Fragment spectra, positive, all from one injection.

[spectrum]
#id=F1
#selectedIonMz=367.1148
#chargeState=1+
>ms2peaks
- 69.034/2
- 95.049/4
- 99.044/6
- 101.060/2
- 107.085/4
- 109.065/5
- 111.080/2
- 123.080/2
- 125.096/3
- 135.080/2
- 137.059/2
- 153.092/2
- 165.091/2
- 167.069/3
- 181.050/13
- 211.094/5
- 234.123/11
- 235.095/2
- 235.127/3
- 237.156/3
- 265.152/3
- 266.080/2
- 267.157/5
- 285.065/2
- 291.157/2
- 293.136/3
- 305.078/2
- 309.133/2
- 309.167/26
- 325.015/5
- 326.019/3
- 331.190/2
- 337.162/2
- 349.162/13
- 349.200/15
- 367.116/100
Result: Ion formula C19H20NaO6+; adduct and structure open. This ion alone may not settle the call. Retention time: 3.0 min.

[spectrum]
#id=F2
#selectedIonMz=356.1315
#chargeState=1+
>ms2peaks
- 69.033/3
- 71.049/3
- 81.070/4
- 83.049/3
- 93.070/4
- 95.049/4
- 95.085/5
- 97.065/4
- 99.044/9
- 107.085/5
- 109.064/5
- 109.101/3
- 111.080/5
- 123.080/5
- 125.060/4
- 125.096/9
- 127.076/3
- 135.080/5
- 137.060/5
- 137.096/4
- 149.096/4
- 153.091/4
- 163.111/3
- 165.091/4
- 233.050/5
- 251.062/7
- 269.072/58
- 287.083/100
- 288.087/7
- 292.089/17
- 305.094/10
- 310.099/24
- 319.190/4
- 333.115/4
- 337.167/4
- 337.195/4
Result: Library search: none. No formula scored well. Low-mass fragments fit 135.080 C9H11O+, 125.096 C8H13O+, 123.080 C8H11O+, 111.080 C7H11O+, 99.044 C5H7O2+, 95.085 C7H11+. Retention time: 3.9 min.

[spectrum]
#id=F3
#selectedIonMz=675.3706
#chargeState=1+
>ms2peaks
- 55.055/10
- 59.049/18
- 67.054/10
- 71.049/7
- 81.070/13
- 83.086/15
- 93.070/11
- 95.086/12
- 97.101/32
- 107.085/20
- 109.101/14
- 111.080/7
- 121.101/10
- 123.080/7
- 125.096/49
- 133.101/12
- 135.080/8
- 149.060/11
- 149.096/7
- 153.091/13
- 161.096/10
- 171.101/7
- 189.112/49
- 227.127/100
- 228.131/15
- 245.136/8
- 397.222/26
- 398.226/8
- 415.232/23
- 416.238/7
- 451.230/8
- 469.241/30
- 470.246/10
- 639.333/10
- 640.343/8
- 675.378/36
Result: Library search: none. Formula candidates: C32H55N2O13+ 0.10. Low-mass fragments fit 171.101 C9H15O3+, 153.091 C9H13O2+, 149.096 C10H13O+, 135.080 C9H11O+, 133.101 C10H13+, 125.096 C8H13O+, 123.080 C8H11O+, 121.101 C9H13+, 111.080 C7H11O+, 109.101 C8H13+, 107.085 C8H11+, 97.101 C7H13+, 95.086 C7H11+, 93.070 C7H9+, 83.086 C6H11+, 81.070 C6H9+, 71.049 C4H7O+, 67.054 C5H7+, 59.049 C3H7O+, 55.055 C4H7+. Retention time: 6.0 min.

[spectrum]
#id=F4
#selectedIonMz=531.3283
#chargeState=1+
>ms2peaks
- 57.070/14 (C4H9+)
- 89.060/100 (C4H9O2+)
- 101.096/3
- 107.070/3
- 130.086/5
- 145.122/47 (C8H17O2+)
- 149.060/3
- 163.075/6 (C10H11O2+)
Result: [M+H]+ of C24H51O10P; best candidate, uncertain: tris[2-(2-butoxyethoxy)ethyl] phosphate, CCCCOCCOCCOP(=O)(OCCOCCOCCCC)OCCOCCOCCCC. Confidence 0.64. Retention time: 6.8 min.
Possible structures for C24H51O10P [M+H]+ (probability): tris[2-(2-butoxyethoxy)ethyl] phosphate, CCCCOCCOCCOP(=O)(OCCOCCOCCCC)OCCOCCOCCCC, p=0.64; CC(C)COCCOCCOP(=O)(OCCOCCOCC(C)C)OCCOCCOCC(C)C (in silico), p=0.03; not listed, p=0.33

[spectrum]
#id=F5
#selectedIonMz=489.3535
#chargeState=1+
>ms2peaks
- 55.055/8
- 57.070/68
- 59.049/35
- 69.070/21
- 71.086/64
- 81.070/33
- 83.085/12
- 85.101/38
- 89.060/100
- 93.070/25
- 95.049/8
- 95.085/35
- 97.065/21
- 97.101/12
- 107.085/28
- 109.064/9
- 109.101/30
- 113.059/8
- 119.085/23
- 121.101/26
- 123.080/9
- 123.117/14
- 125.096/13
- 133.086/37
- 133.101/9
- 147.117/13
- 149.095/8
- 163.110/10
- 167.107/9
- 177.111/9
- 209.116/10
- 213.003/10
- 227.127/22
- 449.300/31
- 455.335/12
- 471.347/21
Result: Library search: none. Formula candidates: C25H49N2O7+ 0.48. Low-mass fragments fit 167.107 C10H15O2+, 147.117 C11H15+, 133.101 C10H13+, 133.086 C6H13O3+, 125.096 C8H13O+, 123.117 C9H15+, 123.080 C8H11O+, 121.101 C9H13+, 119.085 C9H11+, 109.101 C8H13+, 109.064 C7H9O+, 107.085 C8H11+, 97.101 C7H13+, 97.065 C6H9O+, 95.085 C7H11+, 95.049 C6H7O+, 93.070 C7H9+, 89.060 C4H9O2+, 85.101 C6H13+, 83.085 C6H11+, 81.070 C6H9+, 71.086 C5H11+, 69.070 C5H9+, 59.049 C3H7O+, 57.070 C4H9+, 55.055 C4H7+. Retention time: 8.1 min.

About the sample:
Source given for the study: built environment
Mass spectrometer: Q Exactive
Setting: office building
Extract: 50% ethanol
Method: C18 positive ESI Q Exactive Plus
Material: cloth surface swab
Surface location: floor_addIfOfficeOrLab
Study: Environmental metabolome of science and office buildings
